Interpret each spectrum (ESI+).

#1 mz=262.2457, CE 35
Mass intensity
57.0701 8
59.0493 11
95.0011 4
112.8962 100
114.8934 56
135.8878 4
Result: Composition C15H33O3+; not identified further. The selected precursor is its M+1 isotope peak. The spectrum may be mixed. RT 38 s.

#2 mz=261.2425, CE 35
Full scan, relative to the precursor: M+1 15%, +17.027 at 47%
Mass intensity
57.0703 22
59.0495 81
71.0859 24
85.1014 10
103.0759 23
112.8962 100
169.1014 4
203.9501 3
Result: C15H33O3+; most likely C15H32O3 as [M+H]+. No structure assigned. Likely class: Organooxygen compounds. (p = 0.96). RT 39 s.
Candidates for C15H32O3 [M+H]+, with the chance of each: 1-[2-(2-methoxyethoxy)ethoxy]decane, CCCCCCCCCCOCCOCCOC: 0.45 | something else: 0.55
Assigned peaks: 103.0759: C5H11O2+ | 85.1014: C6H13+ | 71.0859: C5H11+ | 59.0495: C3H7O+ | 57.0703: C4H9+

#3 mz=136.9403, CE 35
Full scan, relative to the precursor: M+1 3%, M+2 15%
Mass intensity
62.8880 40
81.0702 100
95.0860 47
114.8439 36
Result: Reads as inorganic or metal-containing ion. This scan alone may not settle the call. (p = 0.78). RT 39 s.

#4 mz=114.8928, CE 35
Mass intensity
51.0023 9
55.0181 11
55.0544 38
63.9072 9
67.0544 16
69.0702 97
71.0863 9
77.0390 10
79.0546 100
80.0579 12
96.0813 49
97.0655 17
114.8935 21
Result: Unassigned. RT 39 s.

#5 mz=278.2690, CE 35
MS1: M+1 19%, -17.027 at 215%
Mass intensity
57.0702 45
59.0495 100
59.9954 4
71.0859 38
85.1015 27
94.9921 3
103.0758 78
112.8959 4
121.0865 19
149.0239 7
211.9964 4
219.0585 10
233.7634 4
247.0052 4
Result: Tentatively 1-[2-(2-methoxyethoxy)ethoxy]decane, CCCCCCCCCCOCCOCCOC or a related isomer (C15H32O3, [M+NH4]+). Likely class: Organooxygen compounds. (p = 0.52). RT 39 s.
Candidates for C15H32O3 [M+NH4]+, with the chance of each: 1-[2-(2-methoxyethoxy)ethoxy]decane, CCCCCCCCCCOCCOCCOC: 0.52 | 2-(1-decoxypropan-2-yloxy)ethanol, CCCCCCCCCCOCC(C)OCCO: 0.04 | something else: 0.44
Assigned peaks: 121.0865: C5H13O3+ | 103.0758: C5H11O2+ | 85.1015: C6H13+ | 71.0859: C5H11+ | 59.0495: C3H7O+ | 57.0702: C4H9+

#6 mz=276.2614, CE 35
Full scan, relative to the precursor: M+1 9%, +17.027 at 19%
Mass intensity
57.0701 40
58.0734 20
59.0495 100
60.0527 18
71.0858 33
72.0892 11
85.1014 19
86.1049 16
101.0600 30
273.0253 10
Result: C16H35O3+; most likely C16H34O3 as [M+H]+. No structure assigned. The selected precursor is its M+1 isotope peak. (p = 0.91). RT 39 s.

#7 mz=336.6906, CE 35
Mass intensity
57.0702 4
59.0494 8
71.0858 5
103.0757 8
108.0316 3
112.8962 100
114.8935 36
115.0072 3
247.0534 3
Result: Reads as inorganic or metal-containing ion. (p = 0.80). RT 39 s.

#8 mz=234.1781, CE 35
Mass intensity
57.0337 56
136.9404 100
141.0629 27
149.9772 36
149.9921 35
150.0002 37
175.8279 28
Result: Composition C12H25O4+; not identified further. The selected precursor is its M+1 isotope peak. The spectrum may be mixed. RT 40 s.

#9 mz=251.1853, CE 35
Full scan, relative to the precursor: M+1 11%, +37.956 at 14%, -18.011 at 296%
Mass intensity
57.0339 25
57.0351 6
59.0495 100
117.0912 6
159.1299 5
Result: [M+H]+ of C12H26O5; best candidate, uncertain: Tetrapropylene glycol, CC(O)COC(C)COC(C)COC(C)CO. Likely class: Organooxygen compounds. (p = 0.52). RT 40 s.
Candidates for C12H26O5 [M+H]+, with the chance of each: Tetrapropylene glycol, CC(O)COC(C)COC(C)COC(C)CO: 0.52 | CC(O)COC(C)COCC(C)OCC(C)O: 0.06 | 1-[2-[2-(2-hydroxypropoxy)propoxy]propoxy]propan-2-ol, CC(O)COCC(C)OCC(C)OCC(C)O: 0.05 | CC(O)COCC(C)OC(C)COCC(C)O: 0.05 | 3-[3-[3-(3-hydroxypropoxy)propoxy]propoxy]propan-1-ol, OCCCOCCCOCCCOCCCO: 0.05 | something else: 0.27
Assigned peaks: 117.0912: C6H13O2+ | 59.0495: C3H7O+ | 57.0339: C3H5O+

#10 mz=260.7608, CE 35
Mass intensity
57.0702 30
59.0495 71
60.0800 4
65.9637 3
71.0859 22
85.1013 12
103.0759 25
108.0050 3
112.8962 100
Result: No confident match or formula. The spectrum may be mixed. RT 40 s.

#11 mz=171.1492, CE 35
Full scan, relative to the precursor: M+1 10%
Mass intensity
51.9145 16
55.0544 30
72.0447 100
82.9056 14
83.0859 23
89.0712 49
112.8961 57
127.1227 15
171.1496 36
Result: [M+H]+ of C9H18N2O; best candidate, uncertain: 3-Cyclohexyl-1,1-dimethylurea, CN(C)C(=O)NC1CCCCC1. (p = 0.59). RT 40 s.
Candidates for C9H18N2O [M+H]+, with the chance of each: 3-Cyclohexyl-1,1-dimethylurea, CN(C)C(=O)NC1CCCCC1: 0.59 | N,N,4,4,6-pentamethyl-5,6-dihydro-1,3-oxazin-2-amine, CC1CC(C)(C)N=C(N(C)C)O1: 0.05 | something else: 0.36
Assigned peaks: 171.1496: C9H19N2O+ precursor | 127.1227: C7H15N2+ (loss of C2H4O) | 89.0712: C3H9N2O+ (loss of C6H10) | 83.0859: C6H11+ (loss of C3H8N2O) | 72.0447: C3H6NO+ (loss of C6H13N) | 55.0544: C4H7+

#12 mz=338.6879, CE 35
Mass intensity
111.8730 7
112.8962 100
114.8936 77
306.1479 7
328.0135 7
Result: Reads as inorganic or metal-containing ion. (p = 0.65). RT 40 s.

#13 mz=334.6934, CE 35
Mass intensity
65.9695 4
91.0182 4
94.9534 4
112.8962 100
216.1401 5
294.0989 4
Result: Reads as inorganic or metal-containing ion. (p = 0.65). RT 41 s.

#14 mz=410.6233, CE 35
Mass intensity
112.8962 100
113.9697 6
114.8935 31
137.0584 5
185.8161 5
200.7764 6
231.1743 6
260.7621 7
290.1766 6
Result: Reads as inorganic or metal-containing ion. This scan alone may not settle the call. (p = 0.78). RT 41 s.

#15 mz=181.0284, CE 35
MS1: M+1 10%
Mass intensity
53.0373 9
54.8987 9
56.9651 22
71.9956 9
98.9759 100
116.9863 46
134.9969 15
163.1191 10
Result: Reads as inorganic or metal-containing ion. (p = 0.80). RT 41 s.

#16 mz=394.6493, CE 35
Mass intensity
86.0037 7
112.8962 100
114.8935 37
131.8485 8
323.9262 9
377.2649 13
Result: Reads as inorganic or metal-containing ion. This scan alone may not settle the call. (p = 0.78). RT 41 s.

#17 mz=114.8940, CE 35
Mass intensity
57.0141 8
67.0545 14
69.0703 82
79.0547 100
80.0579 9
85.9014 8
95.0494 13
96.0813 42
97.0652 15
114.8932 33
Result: Unassigned. RT 42 s.

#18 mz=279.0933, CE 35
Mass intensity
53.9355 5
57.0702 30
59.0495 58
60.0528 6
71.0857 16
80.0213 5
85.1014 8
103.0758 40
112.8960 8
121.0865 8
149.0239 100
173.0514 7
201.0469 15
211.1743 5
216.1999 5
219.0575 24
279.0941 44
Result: Tentative composition C18H16OP+. Much of the strong signal is not assigned to this ion. The spectrum may be mixed. RT 42 s.

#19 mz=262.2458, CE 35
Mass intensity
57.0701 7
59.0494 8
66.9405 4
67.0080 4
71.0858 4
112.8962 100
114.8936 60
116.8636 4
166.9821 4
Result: Composition C15H33O3+; not identified further. The selected precursor is its M+1 isotope peak. The spectrum may be mixed. RT 42 s.

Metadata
Organism or sample type: Vibrio cholerae
MS platform: Thermo Fusion Orbitrap
This injection: strain: N16961 background; material: bacterial cells; method: hilic pos
Project: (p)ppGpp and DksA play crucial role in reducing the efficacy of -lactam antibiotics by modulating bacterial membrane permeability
